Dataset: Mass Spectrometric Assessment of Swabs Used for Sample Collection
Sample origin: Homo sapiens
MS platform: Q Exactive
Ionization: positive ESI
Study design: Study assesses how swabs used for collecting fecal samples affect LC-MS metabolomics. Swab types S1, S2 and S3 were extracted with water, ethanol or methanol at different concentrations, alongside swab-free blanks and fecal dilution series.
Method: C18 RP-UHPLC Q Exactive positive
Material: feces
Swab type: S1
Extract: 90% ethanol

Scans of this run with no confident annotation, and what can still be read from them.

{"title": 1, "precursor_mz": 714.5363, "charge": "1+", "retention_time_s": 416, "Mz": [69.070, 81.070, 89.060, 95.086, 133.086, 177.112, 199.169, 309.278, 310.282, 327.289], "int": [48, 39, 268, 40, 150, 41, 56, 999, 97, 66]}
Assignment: Best ion formula, uncertain: C36H76NO12+.
Candidates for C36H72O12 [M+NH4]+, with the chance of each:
  CCCCCCC(O)CCCCCCCCCCC(=O)OCCOCCOCCOCCOCCOCCOCCOCCOCCO (in silico) (13%)
  other (87%)
Assigned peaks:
  m/z 327.289 C20H39O3+
  m/z 309.278 C20H37O2+
  m/z 199.169 C12H23O2+
  m/z 89.060 C4H9O2+
  m/z 69.070 C5H9+

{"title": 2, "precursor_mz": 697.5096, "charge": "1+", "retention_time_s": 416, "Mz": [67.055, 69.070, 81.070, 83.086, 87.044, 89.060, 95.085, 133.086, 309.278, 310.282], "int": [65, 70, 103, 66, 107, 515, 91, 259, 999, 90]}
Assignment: Best ion formula, uncertain: C36H73O12+. This ion alone may not settle the call.
Assigned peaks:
  m/z 309.278 C20H37O2+
  m/z 95.085 C7H11+
  m/z 89.060 C4H9O2+
  m/z 87.044 C4H7O2+
  m/z 83.086 C6H11+
  m/z 81.070 C6H9+
  m/z 69.070 C5H9+
  m/z 67.055 C5H7+

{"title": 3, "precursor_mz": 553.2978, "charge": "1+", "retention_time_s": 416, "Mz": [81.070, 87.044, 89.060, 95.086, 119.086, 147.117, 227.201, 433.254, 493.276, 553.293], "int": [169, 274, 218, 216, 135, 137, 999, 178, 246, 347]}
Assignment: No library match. Formula candidates: C27H46NaO10+, score 0.18. Fragments with one fitting formula: 147.117 C11H15+, 119.086 C9H11+, 95.086 C7H11+, 89.060 C4H9O2+, 87.044 C4H7O2+, 81.070 C6H9+. Possible markers: 89.060 (polyethylene glycol unit).
